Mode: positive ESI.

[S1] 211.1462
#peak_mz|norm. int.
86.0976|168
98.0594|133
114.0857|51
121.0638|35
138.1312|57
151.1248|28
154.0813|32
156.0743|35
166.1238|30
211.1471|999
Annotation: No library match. No formula scored well. Neutral losses: CH3NO to 166.1238, C2H4O2 to 151.1248. Low-mass fragments fit 166.1238 C10H16NO+, 86.0976 C5H12N+. Often a marker: 86.0976 (leucine or isoleucine immonium); isomers are possible. It comes off at 5.3 min.

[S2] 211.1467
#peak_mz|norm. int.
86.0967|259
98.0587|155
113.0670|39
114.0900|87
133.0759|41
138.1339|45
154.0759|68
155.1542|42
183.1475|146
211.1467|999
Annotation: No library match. No formula scored well. It comes off at 5.3 min.

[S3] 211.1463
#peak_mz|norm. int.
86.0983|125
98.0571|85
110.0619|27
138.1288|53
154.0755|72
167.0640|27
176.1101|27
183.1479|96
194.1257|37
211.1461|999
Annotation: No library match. No formula scored well. Neutral losses: H2O + NH3 to 176.1101. Low-mass fragments fit 138.1288 C9H16N+. It comes off at 5.4 min.

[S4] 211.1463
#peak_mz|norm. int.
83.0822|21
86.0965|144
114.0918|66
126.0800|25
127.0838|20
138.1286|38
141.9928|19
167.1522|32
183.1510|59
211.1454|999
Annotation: Tentatively Cyclo(proline-leucine), CC(C)CC1NC(=O)C2CCCN2C1=O or a related isomer (C11H18N2O2, [M+H]+). It comes off at 5.8 min.
Possible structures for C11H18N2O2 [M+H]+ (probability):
  Cyclo(proline-leucine), CC(C)CC1NC(=O)C2CCCN2C1=O (43%)
  CCCCC1NC(=O)C2CCCN2C1=O (4%)
  none of these (53%)
Peak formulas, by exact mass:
  86.0965 = C5H12N+
  114.0918 = C6H12NO+ (C5H7NO lost)
  138.1286 = C9H16N+ (C2H3NO2 lost)
  167.1522 = C10H19N2+ (CO2 lost)
  211.1454 = C11H19N2O2+ (precursor)

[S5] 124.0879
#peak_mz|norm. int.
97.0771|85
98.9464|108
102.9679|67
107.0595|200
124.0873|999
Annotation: Likely formula C6H9N3 ([M+H]+, ion C6H10N3+). It comes off at 6.0 min.
Possible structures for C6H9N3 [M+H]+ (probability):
  benzene-1,3,5-triamine, Nc1cc(N)cc(N)c1 (38%)
  benzene-1,2,4-triamine, Nc1ccc(N)c(N)c1 (4%)
  none of these (58%)
Peak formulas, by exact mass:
  97.0771 = C5H9N2+ (HCN lost)
  107.0595 = C6H7N2+ (NH3 lost)
  124.0873 = C6H10N3+ (precursor)

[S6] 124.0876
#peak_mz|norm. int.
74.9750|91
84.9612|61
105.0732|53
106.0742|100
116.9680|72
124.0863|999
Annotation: Composition C6H10N3+; not identified further. A better scan would help confirm this. It comes off at 6.0 min.

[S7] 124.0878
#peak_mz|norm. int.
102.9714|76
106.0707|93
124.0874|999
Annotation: Composition C6H10N3+; not identified further. A better scan would help confirm this. It comes off at 6.1 min.

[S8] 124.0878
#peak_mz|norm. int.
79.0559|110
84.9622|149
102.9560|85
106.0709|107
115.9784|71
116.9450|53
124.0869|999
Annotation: Composition C6H10N3+; not identified further. A better scan would help confirm this. It comes off at 6.1 min.

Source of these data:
Source: Lactococcus lactis
Instrument: maXis 4G
Study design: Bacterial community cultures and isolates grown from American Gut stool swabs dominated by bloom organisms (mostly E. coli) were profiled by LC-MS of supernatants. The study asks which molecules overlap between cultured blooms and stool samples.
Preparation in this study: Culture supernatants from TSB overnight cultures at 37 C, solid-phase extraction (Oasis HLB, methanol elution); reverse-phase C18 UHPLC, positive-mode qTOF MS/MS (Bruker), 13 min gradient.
Extract: solid-phase extraction, methanol eluate
Medium: tryptic soy broth
Material: culture supernatant
Dataset: AMG Bloom Attack
